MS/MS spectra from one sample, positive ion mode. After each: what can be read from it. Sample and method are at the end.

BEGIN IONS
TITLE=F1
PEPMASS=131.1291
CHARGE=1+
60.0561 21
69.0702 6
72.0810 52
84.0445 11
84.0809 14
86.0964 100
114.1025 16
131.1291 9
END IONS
Composition C5H15N4+; not identified further. RT = 15 s

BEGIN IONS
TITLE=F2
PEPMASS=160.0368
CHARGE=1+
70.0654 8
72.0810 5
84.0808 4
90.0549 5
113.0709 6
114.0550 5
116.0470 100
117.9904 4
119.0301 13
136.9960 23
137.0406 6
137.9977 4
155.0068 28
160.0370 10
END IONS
Ion formula probably C7H7NNaO2+. RT = 16 s.
Structure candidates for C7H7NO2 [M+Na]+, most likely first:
  6-methylpyridine-2-carboxylic acid, Cc1cccc(C(=O)O)n1, p=0.25
  3-Methylpicolinic acid, Cc1cccnc1C(=O)O, p=0.09
  Methyl nicotinate, COC(=O)c1cccnc1, p=0.03
  something else, p=0.63
Peaks:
  m/z 160.0370 C7H7NNaO2+ (precursor)
  m/z 117.9904 C4HNNaO2+ (loss of C3H6)
  m/z 116.0470 C6H7NNa+ (loss of CO2)

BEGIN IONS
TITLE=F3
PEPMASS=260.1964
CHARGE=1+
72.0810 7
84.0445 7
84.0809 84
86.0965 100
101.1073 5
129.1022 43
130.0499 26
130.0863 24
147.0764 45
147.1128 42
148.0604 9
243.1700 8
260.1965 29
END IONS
[M+H]+ of C12H25N3O3; probably H-Lys-Leu-OH, CC(C)CC(NC(=O)C(N)CCCCN)C(=O)O or a near isomer. RT = 17 s.
Structure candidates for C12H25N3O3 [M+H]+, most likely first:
  Lysyl-Isoleucine, CCC(C)C(NC(=O)C(N)CCCCN)C(=O)O, p=0.09
  isoleucyl-lysine, CCC(C)C(N)C(=O)NC(CCCCN)C(=O)O, p=0.05
  H-Lys-Leu-OH, CC(C)CC(NC(=O)C(N)CCCCN)C(=O)O, p=0.05
  6-amino-2-(2-aminohexanoylamino)hexanoic acid, CCCCC(N)C(=O)NC(CCCCN)C(=O)O, p=0.03
  something else, p=0.78
Peaks:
  m/z 260.1965 C12H26N3O3+ (precursor)
  m/z 243.1700 C12H23N2O3+ (loss of NH3)
  m/z 147.1128 C6H15N2O2+
  m/z 147.0764 C5H11N2O3+
  m/z 130.0863 C6H12NO2+
  m/z 130.0499 C5H8NO3+
  m/z 129.1022 C6H13N2O+
  m/z 101.1073 C5H13N2+
  m/z 86.0965 C5H12N+
  m/z 84.0809 C5H10N+
  m/z 84.0445 C4H6NO+
  m/z 72.0810 C4H10N+

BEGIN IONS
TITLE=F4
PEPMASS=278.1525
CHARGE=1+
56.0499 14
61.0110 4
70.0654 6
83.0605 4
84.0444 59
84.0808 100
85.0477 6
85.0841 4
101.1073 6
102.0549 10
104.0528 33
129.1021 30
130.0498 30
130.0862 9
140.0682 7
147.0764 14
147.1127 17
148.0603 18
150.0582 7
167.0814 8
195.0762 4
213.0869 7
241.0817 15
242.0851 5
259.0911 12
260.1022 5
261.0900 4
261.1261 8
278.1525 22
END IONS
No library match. Formula candidates: C11H24N3O3S+ (score 0.85, explains 80%). If right, neutral C11H23N3O3S, [M+H]+. Under C11H24N3O3S+: fragments: 261.1261 C11H21N2O3S+, 167.0814 C8H11N2O2+, 150.0582 C5H12NO2S+, 147.1127 C6H15N2O2+, 147.0764 C5H11N2O3+, 130.0862 C6H12NO2+, 130.0498 C5H8NO3+, 129.1021 C6H13N2O+, 104.0528 C4H10NS+, 102.0549 C4H8NO2+, 101.1073 C5H13N2+, 84.0808 C5H10N+, 84.0444 C4H6NO+, 83.0605 C4H7N2+, 70.0654 C4H8N+, 61.0110 C2H5S+, 56.0499 C3H6N+. RT = 17 s

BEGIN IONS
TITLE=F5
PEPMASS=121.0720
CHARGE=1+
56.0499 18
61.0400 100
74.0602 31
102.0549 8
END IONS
Ion formula probably C2H9N4O2+. RT = 18 s

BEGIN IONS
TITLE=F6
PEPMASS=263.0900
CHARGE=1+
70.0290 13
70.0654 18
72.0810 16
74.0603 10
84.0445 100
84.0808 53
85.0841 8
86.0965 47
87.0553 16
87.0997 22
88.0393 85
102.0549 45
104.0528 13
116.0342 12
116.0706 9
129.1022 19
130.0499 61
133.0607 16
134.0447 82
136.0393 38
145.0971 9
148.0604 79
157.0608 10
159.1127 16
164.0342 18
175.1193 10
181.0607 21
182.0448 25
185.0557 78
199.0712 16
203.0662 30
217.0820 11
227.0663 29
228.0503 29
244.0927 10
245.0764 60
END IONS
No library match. No formula scored well. Small ions: 159.1127 C7H15N2O2+, 157.0608 C6H9N2O3+, 145.0971 C6H13N2O2+, 130.0499 C5H8NO3+, 129.1022 C6H13N2O+, 116.0706 C5H10NO2+, 116.0342 C4H6NO3+, 102.0549 C4H8NO2+, 88.0393 C3H6NO2+, 87.0553 C3H7N2O+, 86.0965 C5H12N+, 84.0808 C5H10N+, 84.0445 C4H6NO+, 74.0603 C3H8NO+, 72.0810 C4H10N+, 70.0654 C4H8N+, 70.0290 C3H4NO+. Commonly read as 86.0965 (leucine or isoleucine immonium), 84.0808 (lysine or pipecolate immonium), 84.0445 (glutamate or glutamine fragment), though other structures fit. RT = 18 s

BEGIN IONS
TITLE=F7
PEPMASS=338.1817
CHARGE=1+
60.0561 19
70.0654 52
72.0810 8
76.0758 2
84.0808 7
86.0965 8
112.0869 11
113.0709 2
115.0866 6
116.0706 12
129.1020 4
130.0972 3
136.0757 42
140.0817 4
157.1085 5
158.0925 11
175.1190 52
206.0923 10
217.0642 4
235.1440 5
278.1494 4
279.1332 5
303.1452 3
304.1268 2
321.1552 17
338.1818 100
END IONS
[M+H]+ of C15H23N5O4; probably Kyotorphin, N=C(N)NCCCC(NC(=O)C(N)Cc1ccc(O)cc1)C(=O)O or a near isomer. RT = 18 s.
Structure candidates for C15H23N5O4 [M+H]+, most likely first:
  Kyotorphin, N=C(N)NCCCC(NC(=O)C(N)Cc1ccc(O)cc1)C(=O)O, p=0.80
  something else, p=0.20
Peaks:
  m/z 338.1818 C15H24N5O4+ (precursor)
  m/z 321.1552 C15H21N4O4+ (loss of NH3)
  m/z 303.1452 C15H19N4O3+ (loss of H2O + NH3)
  m/z 279.1332 C14H19N2O4+ (loss of CH5N3)
  m/z 278.1494 C14H20N3O3+ (loss of CH4N2O)
  m/z 235.1440 C13H19N2O2+
  m/z 206.0923 C10H12N3O2+
  m/z 175.1190 C6H15N4O2+
  m/z 158.0925 C6H12N3O2+
  m/z 157.1085 C6H13N4O+
  m/z 140.0817 C6H10N3O+
  m/z 136.0757 C8H10NO+
  m/z 130.0972 C5H12N3O+
  m/z 129.1020 C6H13N2O+
  m/z 116.0706 C5H10NO2+
  m/z 115.0866 C5H11N2O+
  m/z 113.0709 C5H9N2O+
  m/z 112.0869 C5H10N3+
  m/z 86.0965 C5H12N+
  m/z 84.0808 C5H10N+
  m/z 76.0758 C3H10NO+
  m/z 72.0810 C4H10N+
  m/z 70.0654 C4H8N+

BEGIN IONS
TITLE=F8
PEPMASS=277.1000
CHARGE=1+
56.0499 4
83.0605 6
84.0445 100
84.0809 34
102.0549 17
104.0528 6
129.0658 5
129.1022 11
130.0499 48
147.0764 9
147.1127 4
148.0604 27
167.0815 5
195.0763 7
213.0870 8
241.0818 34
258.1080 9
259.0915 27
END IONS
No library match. No formula scored well. Small ions: 147.0764 C5H11N2O3+, 102.0549 C4H8NO2+, 84.0809 C5H10N+, 84.0445 C4H6NO+, 83.0605 C4H7N2+. Commonly read as 84.0809 (lysine or pipecolate immonium), 84.0445 (glutamate or glutamine fragment), though other structures fit. RT = 19 s

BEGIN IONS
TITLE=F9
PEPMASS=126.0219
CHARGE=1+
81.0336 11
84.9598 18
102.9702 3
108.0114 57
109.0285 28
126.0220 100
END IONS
[M+H]+ of C2H7NO3S; best candidate, uncertain: Taurine, NCCS(=O)(=O)O. RT = 19 s

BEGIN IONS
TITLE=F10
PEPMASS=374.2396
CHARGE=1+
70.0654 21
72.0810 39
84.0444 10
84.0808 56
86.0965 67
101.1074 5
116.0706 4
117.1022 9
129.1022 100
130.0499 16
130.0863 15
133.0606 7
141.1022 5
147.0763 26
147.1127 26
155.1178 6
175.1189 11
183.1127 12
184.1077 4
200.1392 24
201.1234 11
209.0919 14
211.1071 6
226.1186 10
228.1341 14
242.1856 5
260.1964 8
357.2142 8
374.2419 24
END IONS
[M+H]+ of C16H31N5O5; a weak lead is asparagylleucyllysine, CC(C)CC(NC(=O)C(N)CC(N)=O)C(=O)NC(CCCCN)C(=O)O or something close to it. RT = 20 s.
Structure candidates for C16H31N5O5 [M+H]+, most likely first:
  asparagylleucyllysine, CC(C)CC(NC(=O)C(N)CC(N)=O)C(=O)NC(CCCCN)C(=O)O, p=0.21
  asparagylisoleucyllysine, CCC(C)C(NC(=O)C(N)CC(N)=O)C(=O)NC(CCCCN)C(=O)O, p=0.07
  something else, p=0.72
Peaks:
  m/z 374.2419 C16H32N5O5+ (precursor)
  m/z 357.2142 C16H29N4O5+ (loss of NH3)
  m/z 260.1964 C12H26N3O3+
  m/z 242.1856 C12H24N3O2+
  m/z 228.1341 C10H18N3O3+
  m/z 226.1186 C10H16N3O3+
  m/z 211.1071 C10H15N2O3+
  m/z 201.1234 C9H17N2O3+
  m/z 200.1392 C9H18N3O2+
  m/z 184.1077 C8H14N3O2+
  m/z 183.1127 C9H15N2O2+
  m/z 175.1189 C6H15N4O2+
  m/z 155.1178 C8H15N2O+
  m/z 147.1127 C6H15N2O2+
  m/z 147.0763 C5H11N2O3+
  m/z 141.1022 C7H13N2O+
  m/z 133.0606 C4H9N2O3+
  m/z 130.0863 C6H12NO2+
  m/z 130.0499 C5H8NO3+
  m/z 129.1022 C6H13N2O+
  m/z 117.1022 C5H13N2O+
  m/z 116.0706 C5H10NO2+
  m/z 101.1074 C5H13N2+
  m/z 86.0965 C5H12N+
  m/z 84.0808 C5H10N+
  m/z 84.0444 C4H6NO+
  m/z 72.0810 C4H10N+
  m/z 70.0654 C4H8N+

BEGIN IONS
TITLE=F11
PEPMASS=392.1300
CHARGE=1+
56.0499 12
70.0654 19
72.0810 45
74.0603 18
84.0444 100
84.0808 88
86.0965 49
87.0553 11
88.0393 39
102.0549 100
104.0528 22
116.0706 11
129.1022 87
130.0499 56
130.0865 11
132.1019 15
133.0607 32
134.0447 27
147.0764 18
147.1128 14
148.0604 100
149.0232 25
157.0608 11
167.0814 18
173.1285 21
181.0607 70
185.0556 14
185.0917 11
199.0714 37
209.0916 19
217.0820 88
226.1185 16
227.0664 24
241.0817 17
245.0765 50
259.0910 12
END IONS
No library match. Formula candidates: C14H22N3O10+ (score 0.52, explains 97%); C15H26N3O5S2+ (score 0.18, explains 100%). If right, neutral C14H21N3O10, [M+H]+. Under C14H22N3O10+: main product ions: 245.0765 C9H13N2O6+, 241.0817 C10H13N2O5+, 227.0664 C9H11N2O5+, 226.1185 C10H16N3O3+, 217.0820 C8H13N2O5+, 209.0916 C10H13N2O3+, 199.0714 C8H11N2O4+, 185.0917 C8H13N2O3+, 185.0556 C7H9N2O4+, 181.0607 C8H9N2O3+, 173.1285 C8H17N2O2+, 167.0814 C8H11N2O2+, 157.0608 C6H9N2O3+, 149.0232 C8H5O3+, 148.0604 C5H10NO4+, 147.1128 C6H15N2O2+, 147.0764 C5H11N2O3+, 134.0447 C4H8NO4+, 133.0607 C4H9N2O3+, 132.1019 C6H14NO2+, 130.0865 C6H12NO2+, 130.0499 C5H8NO3+, 129.1022 C6H13N2O+, 116.0706 C5H10NO2+, 102.0549 C4H8NO2+, 88.0393 C3H6NO2+, 87.0553 C3H7N2O+, 86.0965 C5H12N+, 84.0808 C5H10N+, 84.0444 C4H6NO+, 74.0603 C3H8NO+, 72.0810 C4H10N+, 70.0654 C4H8N+, 56.0499 C3H6N+. RT = 20 s

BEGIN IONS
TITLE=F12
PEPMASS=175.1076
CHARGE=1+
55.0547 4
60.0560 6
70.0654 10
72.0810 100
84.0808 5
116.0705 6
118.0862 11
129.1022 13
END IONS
[M+H]+ of C7H14N2O3; a weak lead is Gly-Val, CC(C)C(NC(=O)CN)C(=O)O or something close to it. RT = 21 s.
Structure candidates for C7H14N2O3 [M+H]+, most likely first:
  Gly-Val, CC(C)C(NC(=O)CN)C(=O)O, p=0.56
  Glycylnorvaline, CCCC(NC(=O)CN)C(=O)O, p=0.04
  something else, p=0.40
Peaks:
  m/z 129.1022 C6H13N2O+ (loss of CH2O2)
  m/z 118.0862 C5H12NO2+ (loss of C2H3NO)
  m/z 116.0705 C5H10NO2+ (loss of C2H5NO)
  m/z 84.0808 C5H10N+ (loss of C2H5NO3)
  m/z 72.0810 C4H10N+
  m/z 70.0654 C4H8N+
  m/z 55.0547 C4H7+

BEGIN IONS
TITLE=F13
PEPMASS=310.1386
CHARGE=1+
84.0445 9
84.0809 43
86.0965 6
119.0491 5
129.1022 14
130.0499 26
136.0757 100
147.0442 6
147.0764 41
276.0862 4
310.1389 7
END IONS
[M+H]+ of C14H19N3O5; probably tyrosylglutamine, NC(=O)CCC(NC(=O)C(N)Cc1ccc(O)cc1)C(=O)O or a near isomer. RT = 21 s.
Structure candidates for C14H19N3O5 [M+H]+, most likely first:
  tyrosylglutamine, NC(=O)CCC(NC(=O)C(N)Cc1ccc(O)cc1)C(=O)O, p=0.74
  something else, p=0.26
Peaks:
  m/z 310.1389 C14H20N3O5+ (precursor)
  m/z 147.0764 C5H11N2O3+
  m/z 147.0442 C9H7O2+
  m/z 136.0757 C8H10NO+
  m/z 130.0499 C5H8NO3+
  m/z 129.1022 C6H13N2O+
  m/z 119.0491 C8H7O+
  m/z 86.0965 C5H12N+
  m/z 84.0809 C5H10N+
  m/z 84.0445 C4H6NO+

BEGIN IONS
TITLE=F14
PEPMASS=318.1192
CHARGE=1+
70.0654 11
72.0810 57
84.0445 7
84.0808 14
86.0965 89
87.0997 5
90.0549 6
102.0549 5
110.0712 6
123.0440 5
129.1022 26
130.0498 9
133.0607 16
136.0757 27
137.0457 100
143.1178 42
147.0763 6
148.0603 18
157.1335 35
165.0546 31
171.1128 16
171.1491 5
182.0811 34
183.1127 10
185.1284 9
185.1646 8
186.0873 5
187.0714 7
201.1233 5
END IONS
Ion formula probably C13H20NO8+. This scan alone may not settle the call. RT = 21 s.
Peaks:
  m/z 182.0811 C9H12NO3+
  m/z 165.0546 C9H9O3+
  m/z 148.0603 C5H10NO4+
  m/z 136.0757 C8H10NO+
  m/z 130.0498 C5H8NO3+
  m/z 123.0440 C7H7O2+
  m/z 102.0549 C4H8NO2+
  m/z 90.0549 C3H8NO2+
  m/z 86.0965 C5H12N+
  m/z 84.0808 C5H10N+
  m/z 84.0445 C4H6NO+
  m/z 72.0810 C4H10N+
  m/z 70.0654 C4H8N+

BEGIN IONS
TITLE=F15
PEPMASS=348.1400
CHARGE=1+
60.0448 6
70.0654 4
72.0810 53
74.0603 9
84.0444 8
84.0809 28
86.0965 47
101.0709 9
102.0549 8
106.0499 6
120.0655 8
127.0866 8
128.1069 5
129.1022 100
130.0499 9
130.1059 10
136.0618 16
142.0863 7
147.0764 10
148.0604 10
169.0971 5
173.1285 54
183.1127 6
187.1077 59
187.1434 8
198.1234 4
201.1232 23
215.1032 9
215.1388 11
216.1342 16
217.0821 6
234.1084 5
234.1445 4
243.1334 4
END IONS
Ion formula probably C13H22N3O8+. This scan alone may not settle the call. RT = 22 s.
Structure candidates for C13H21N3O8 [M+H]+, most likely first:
  Asp-Asp-Val, CC(C)C(NC(=O)C(CC(=O)O)NC(=O)C(N)CC(=O)O)C(=O)O, p=0.30
  something else, p=0.70
Peaks:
  m/z 243.1334 C11H19N2O4+
  m/z 234.1445 C9H20N3O4+
  m/z 234.1084 C8H16N3O5+
  m/z 217.0821 C8H13N2O5+
  m/z 216.1342 C9H18N3O3+
  m/z 215.1388 C10H19N2O3+
  m/z 215.1032 C9H15N2O4+
  m/z 201.1232 C9H17N2O3+
  m/z 198.1234 C9H16N3O2+
  m/z 187.1434 C9H19N2O2+
  m/z 187.1077 C8H15N2O3+
  m/z 183.1127 C9H15N2O2+
  m/z 173.1285 C8H17N2O2+
  m/z 169.0971 C8H13N2O2+
  m/z 148.0604 C5H10NO4+
  m/z 147.0764 C5H11N2O3+
  m/z 142.0863 C7H12NO2+
  m/z 130.0499 C5H8NO3+
  m/z 129.1022 C6H13N2O+
  m/z 128.1069 C7H14NO+
  m/z 127.0866 C6H11N2O+
  m/z 120.0655 C4H10NO3+
  m/z 106.0499 C3H8NO3+
  m/z 102.0549 C4H8NO2+
  m/z 101.0709 C4H9N2O+
  m/z 86.0965 C5H12N+
  m/z 84.0809 C5H10N+
  m/z 84.0444 C4H6NO+
  m/z 74.0603 C3H8NO+
  m/z 72.0810 C4H10N+
  m/z 70.0654 C4H8N+
  m/z 60.0448 C2H6NO+

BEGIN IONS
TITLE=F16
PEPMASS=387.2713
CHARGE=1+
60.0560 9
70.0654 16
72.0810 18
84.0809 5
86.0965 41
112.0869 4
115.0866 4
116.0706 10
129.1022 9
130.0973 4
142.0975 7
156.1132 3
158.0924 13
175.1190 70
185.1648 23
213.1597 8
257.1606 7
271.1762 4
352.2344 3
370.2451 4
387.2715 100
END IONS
[M+H]+ of C17H34N6O4; a weak lead is VIR, CCC(C)C(NC(=O)C(N)C(C)C)C(=O)NC(CCCN=C(N)N)C(=O)O or something close to it. RT = 22 s.
Structure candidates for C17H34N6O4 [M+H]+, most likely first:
  VIR, CCC(C)C(NC(=O)C(N)C(C)C)C(=O)NC(CCCN=C(N)N)C(=O)O, p=0.18
  valylleucylarginine, CC(C)CC(NC(=O)C(N)C(C)C)C(=O)NC(CCCN=C(N)N)C(=O)O, p=0.10
  something else, p=0.72
Peaks:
  m/z 387.2715 C17H35N6O4+ (precursor)
  m/z 370.2451 C17H32N5O4+ (loss of NH3)
  m/z 352.2344 C17H30N5O3+ (loss of H2O + NH3)
  m/z 271.1762 C12H23N4O3+
  m/z 257.1606 C11H21N4O3+
  m/z 213.1597 C11H21N2O2+
  m/z 185.1648 C10H21N2O+
  m/z 175.1190 C6H15N4O2+
  m/z 158.0924 C6H12N3O2+
  m/z 156.1132 C7H14N3O+
  m/z 142.0975 C6H12N3O+
  m/z 130.0973 C5H12N3O+
  m/z 129.1022 C6H13N2O+
  m/z 116.0706 C5H10NO2+
  m/z 115.0866 C5H11N2O+
  m/z 112.0869 C5H10N3+
  m/z 86.0965 C5H12N+
  m/z 84.0809 C5H10N+
  m/z 72.0810 C4H10N+
  m/z 70.0654 C4H8N+

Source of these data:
Source given for the study: environmental samples
Instrument: Q Exactive
Preparation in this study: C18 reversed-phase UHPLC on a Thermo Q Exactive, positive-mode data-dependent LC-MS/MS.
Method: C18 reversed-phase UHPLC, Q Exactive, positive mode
Dataset: EMP 500 Metabolomics
